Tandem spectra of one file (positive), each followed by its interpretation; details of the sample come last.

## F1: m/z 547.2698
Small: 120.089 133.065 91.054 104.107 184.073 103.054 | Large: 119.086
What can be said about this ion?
Fragments with one fitting formula: 119.086 C9H11+, 104.107 C5H14NO+, 91.054 C7H7+. No formula scored well. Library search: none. Eluted at 853 s.

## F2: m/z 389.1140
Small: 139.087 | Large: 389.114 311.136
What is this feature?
Tentatively COC(=O)C(NC(=O)Cc1ccccc1)C1NC(C(=O)O)C(C)(C)S1 (C17H22N2O5S, [M+Na]+). This ion alone may not settle the call. Eluted at 400 s.
Assigned peaks: 139.087 = C7H11N2O+; 311.136 = C16H20N2NaO3+ (loss of CH2O2S); 389.114 = C17H22N2NaO5S+ (precursor)

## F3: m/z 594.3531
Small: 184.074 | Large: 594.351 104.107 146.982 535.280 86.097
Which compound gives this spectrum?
A weak lead: LPC 22:4, C30H54NO7P, [M+Na]+. Eluted at 737 s.
Assigned peaks: 86.097 = C5H12N+; 104.107 = C5H14NO+; 146.982 = C2H5NaO4P+; 535.280 = C27H45NaO7P+ (loss of C3H9N); 594.351 = C30H54NNaO7P+ (precursor)

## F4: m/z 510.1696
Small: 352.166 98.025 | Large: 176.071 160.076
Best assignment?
Best ion formula, uncertain: C26H28N3O6S+. This ion alone may not settle the call. Eluted at 406 s.
Assigned peaks: 160.076 = C10H10NO+; 176.071 = C10H10NO2+; 352.166 = C20H22N3O3+

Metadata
Source: Mus musculus
Instrument: impact II
Preparation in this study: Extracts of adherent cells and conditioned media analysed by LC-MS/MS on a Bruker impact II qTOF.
Strain: LA-4
Material: conditioned medium
Time: 0 h post exposure
Data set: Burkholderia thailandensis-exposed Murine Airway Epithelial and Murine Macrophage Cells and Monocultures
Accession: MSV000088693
